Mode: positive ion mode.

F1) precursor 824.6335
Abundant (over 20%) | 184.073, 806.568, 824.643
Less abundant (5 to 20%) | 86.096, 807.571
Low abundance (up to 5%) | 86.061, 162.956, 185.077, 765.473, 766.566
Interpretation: Ion formula probably C47H88N2O7P+. The selected precursor is its M+1 isotope peak. Confidence 0.65. RT = 63 s

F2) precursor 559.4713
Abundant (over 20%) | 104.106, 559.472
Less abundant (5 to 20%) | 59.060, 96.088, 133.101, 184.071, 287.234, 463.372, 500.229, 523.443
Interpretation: Low-mass fragments fit 133.101 C10H13+, 104.106 C5H14NO+, 59.060 C2H7N2+. No formula scored well. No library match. RT = 89 s

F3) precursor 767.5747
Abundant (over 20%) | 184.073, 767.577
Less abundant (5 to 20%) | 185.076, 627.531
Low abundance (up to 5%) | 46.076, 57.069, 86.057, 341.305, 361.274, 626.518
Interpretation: Ion formula probably C44H81NO7P+. The selected precursor is its M+1 isotope peak. Confidence 0.68. RT = 107 s

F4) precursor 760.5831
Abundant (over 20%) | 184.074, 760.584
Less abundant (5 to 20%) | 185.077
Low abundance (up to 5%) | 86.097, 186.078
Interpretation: Tentatively the lipid PC 34:1 (C42H82NO8P, [M+H]+). This scan alone may not settle the call. Confidence 0.51. RT = 111 s

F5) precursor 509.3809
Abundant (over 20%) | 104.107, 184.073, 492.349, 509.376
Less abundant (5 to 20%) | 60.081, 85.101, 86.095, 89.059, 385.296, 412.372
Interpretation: Low-mass fragments fit 104.107 C5H14NO+, 89.059 C4H9O2+, 86.095 C5H12N+. No formula scored well. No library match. RT = 97 s

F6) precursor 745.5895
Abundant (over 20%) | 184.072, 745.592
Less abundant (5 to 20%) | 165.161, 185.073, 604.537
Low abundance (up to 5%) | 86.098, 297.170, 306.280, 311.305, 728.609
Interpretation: C41H82N2O7P+; most likely C41H81N2O7P as [M+H]+. No structure assigned. Confidence 0.78. RT = 80 s

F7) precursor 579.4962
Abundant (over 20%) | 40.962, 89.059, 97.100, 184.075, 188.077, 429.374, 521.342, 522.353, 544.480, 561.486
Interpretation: Neutral losses: H2O to 561.486. Low-mass fragments fit 97.100 C7H13+, 89.059 C4H9O2+. No formula scored well. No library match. RT = 92 s

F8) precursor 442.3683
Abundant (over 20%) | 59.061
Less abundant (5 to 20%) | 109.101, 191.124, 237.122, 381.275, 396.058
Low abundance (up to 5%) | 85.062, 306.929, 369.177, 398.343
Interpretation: Low-mass fragments fit 109.101 C8H13+, 59.061 C2H7N2+. No formula scored well. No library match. RT = 39 s

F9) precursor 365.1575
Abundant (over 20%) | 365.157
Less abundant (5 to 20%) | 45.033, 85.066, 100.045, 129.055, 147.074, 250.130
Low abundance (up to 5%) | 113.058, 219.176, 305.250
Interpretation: Ion formula probably C14H30KO8+. This ion alone may not settle the call. RT = 113 s

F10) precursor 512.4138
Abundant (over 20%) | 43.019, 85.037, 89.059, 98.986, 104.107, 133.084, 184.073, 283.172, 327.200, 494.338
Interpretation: Low-mass fragments fit 104.107 C5H14NO+, 89.059 C4H9O2+, 43.019 C2H3O+. No formula scored well. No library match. RT = 98 s

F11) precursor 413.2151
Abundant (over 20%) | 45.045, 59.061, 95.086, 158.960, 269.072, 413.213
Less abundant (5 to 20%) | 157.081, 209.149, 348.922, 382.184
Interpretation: Low-mass fragments fit 95.086 C7H11+, 59.061 C2H7N2+. No formula scored well. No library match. RT = 46 s

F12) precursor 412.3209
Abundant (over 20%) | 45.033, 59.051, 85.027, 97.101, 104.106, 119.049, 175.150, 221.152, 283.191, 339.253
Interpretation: Low-mass fragments fit 104.106 C5H14NO+, 97.101 C7H13+, 45.033 C2H5O+. No formula scored well. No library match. RT = 91 s

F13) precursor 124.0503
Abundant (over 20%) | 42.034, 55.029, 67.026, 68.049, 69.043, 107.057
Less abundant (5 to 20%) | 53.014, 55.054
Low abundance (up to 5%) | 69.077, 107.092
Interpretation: Low-mass fragments fit 69.043 C3H5N2+, 55.029 C2H3N2+, 42.034 C2H4N+. Formula candidates: C5H6N3O+ (65% of fragment height). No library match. RT = 100 s

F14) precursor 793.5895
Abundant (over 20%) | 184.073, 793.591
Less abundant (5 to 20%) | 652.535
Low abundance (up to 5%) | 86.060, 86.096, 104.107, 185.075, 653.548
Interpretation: Tentatively the lipid PC O-38:6 (C46H82NO7P, [M+H]+). The selected precursor is its M+1 isotope peak. Confidence 0.56. RT = 114 s

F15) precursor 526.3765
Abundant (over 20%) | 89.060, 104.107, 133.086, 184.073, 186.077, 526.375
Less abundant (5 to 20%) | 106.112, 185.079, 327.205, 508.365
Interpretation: Neutral losses: H2O to 508.365. Low-mass fragments fit 104.107 C5H14NO+, 89.060 C4H9O2+. No formula scored well. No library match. RT = 92 s

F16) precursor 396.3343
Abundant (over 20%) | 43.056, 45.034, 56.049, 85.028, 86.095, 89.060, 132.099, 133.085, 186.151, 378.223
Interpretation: Low-mass fragments fit 89.060 C4H9O2+, 85.028 C4H5O2+, 45.034 C2H5O+. No formula scored well. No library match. RT = 80 s

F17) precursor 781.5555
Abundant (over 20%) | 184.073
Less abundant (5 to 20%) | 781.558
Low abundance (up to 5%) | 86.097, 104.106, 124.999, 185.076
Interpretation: Probably PC 36:5, C44H78NO8P, as [M+H]+. The selected precursor is its M+1 isotope peak. Confidence 0.87. RT = 84 s

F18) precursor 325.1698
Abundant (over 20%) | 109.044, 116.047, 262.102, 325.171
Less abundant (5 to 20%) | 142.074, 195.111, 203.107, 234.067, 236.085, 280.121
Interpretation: Likely Citalopram, CN(C)CCCC1(c2ccc(F)cc2)OCc2cc(C#N)ccc21 or a close isomer (C20H21FN2O, [M+H]+). Class: Benzene and substituted derivatives. Confidence 0.88. RT = 101 s.
Chance of each structure for C20H21FN2O [M+H]+: 39% Citalopram, CN(C)CCCC1(c2ccc(F)cc2)OCc2cc(C#N)ccc21; 7% CNCCCCC1(c2ccc(F)cc2)OCc2cc(C#N)ccc21 (in silico); 4% CCNCCCC1(c2ccc(F)cc2)OCc2cc(C#N)ccc21; 50% something else

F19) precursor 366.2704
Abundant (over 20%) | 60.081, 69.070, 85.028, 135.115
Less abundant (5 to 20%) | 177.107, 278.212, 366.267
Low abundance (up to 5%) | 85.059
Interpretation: Low-mass fragments fit 85.028 C4H5O2+, 69.070 C5H9+, 60.081 C3H10N+. No formula scored well. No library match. RT = 152 s

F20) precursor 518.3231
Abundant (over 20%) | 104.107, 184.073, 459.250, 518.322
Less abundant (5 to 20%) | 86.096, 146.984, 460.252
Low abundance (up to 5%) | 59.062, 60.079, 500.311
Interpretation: Neutral losses: C3H9N to 459.250. C26H49NO7P+; most likely C26H48NO7P as [M+H]+. No structure assigned. Class: Glycerophospholipids. Confidence 0.87. RT = 68 s

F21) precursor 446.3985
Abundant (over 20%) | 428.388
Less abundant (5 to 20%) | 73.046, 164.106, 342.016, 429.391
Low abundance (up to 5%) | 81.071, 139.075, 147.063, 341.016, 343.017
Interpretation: Neutral losses: H2O to 428.388. Ion formula probably C29H52NO2+. Confidence 0.73. RT = 57 s.
Chance of each structure for C29H51NO2 [M+H]+: 10% Cc1c(C)c2c(c(C)c1NO)CCC(C)(CCCC(C)CCCC(C)CCCC(C)C)O2; 4% Cc1c(N)c(C)c2c(c1CO)OC(C)(CCCC(C)CCCC(C)CCCC(C)C)CC2 (in silico); 86% something else

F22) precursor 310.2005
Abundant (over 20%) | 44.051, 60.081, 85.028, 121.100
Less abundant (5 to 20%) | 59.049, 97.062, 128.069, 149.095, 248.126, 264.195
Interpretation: C17H28NO4+; most likely C17H27NO4 as [M+H]+. No structure assigned. Class: Fatty Acyls. Confidence 0.76. RT = 104 s

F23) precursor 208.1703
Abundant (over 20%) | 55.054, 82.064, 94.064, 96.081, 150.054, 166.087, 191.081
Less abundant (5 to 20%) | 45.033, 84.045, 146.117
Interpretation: Ion formula probably C13H22NO+. RT = 94 s

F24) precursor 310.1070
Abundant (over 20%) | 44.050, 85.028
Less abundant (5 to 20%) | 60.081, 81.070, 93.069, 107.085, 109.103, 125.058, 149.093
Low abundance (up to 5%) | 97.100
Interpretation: Low-mass fragments fit 85.028 C4H5O2+, 81.070 C6H9+, 44.050 C2H6N+. Formula candidates: C10H20N3O6S+ (79% of fragment height). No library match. RT = 102 s

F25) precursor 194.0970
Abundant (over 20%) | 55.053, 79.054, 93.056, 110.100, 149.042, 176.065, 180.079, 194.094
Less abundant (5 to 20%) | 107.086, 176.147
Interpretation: Low-mass fragments fit 55.053 C4H7+. No formula scored well. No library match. RT = 93 s

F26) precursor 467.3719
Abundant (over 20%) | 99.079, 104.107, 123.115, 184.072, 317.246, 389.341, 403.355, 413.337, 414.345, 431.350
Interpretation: Neutral losses: 2 H2O to 431.350, 3 H2O to 413.337, CH2O2 + H2O to 403.355. Low-mass fragments fit 104.107 C5H14NO+. No formula scored well. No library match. RT = 88 s

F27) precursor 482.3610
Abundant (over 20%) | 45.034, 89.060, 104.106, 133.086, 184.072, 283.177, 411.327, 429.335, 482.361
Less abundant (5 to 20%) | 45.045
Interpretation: Low-mass fragments fit 104.106 C5H14NO+, 89.060 C4H9O2+, 45.034 C2H5O+. No formula scored well. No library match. RT = 87 s

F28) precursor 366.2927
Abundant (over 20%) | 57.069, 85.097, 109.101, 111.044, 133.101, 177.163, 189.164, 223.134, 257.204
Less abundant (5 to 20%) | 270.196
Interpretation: Low-mass fragments fit 133.101 C10H13+, 109.101 C8H13+, 57.069 C4H9+. No formula scored well. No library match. RT = 111 s

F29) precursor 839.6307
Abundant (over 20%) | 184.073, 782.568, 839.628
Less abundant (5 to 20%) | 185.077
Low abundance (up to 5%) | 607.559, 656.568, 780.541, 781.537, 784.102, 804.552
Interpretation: C47H88N2O8P+; most likely C47H84NO8P as [M+NH4]+. No structure assigned. Confidence 0.71. RT = 157 s

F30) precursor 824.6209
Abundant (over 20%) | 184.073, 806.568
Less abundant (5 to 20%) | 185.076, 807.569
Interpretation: C47H87NO8P+; most likely C47H86NO8P as [M+H]+. No structure assigned. Class: Glycerophospholipids. Confidence 0.81. RT = 61 s

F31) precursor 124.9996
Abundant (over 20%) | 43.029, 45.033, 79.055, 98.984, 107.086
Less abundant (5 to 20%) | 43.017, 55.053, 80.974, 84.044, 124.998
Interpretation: Neutral losses: HPO3 to 45.033. C2H6O4P+; most likely C2H5O4P as [M+H]+. No structure assigned. Confidence 0.84. RT = 174 s

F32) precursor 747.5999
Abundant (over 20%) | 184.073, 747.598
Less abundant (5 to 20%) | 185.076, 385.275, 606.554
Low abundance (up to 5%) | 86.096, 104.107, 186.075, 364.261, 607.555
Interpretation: Ion formula probably C41H84N2O7P+. This ion alone may not settle the call. Confidence 0.76. RT = 64 s

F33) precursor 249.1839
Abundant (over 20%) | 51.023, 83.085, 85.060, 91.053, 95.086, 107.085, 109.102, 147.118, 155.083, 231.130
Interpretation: Low-mass fragments fit 147.118 C11H15+, 109.102 C8H13+, 51.023 C4H3+. No formula scored well. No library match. RT = 95 s

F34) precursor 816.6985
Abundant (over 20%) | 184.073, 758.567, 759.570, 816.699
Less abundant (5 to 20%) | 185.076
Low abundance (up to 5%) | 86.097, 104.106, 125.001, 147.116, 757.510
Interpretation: Tentatively the lipid SM 42:1;O2 (C47H95N2O6P, [M+H]+). The selected precursor is its M+1 isotope peak. Confidence 0.53. RT = 183 s

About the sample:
Organism or sample type: Homo sapiens
Instrument: 6545 Q-TOF LC/MS
Study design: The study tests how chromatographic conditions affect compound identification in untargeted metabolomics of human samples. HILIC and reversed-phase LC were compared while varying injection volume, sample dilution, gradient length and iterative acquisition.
Sample: dose: 10 uL injection
Study: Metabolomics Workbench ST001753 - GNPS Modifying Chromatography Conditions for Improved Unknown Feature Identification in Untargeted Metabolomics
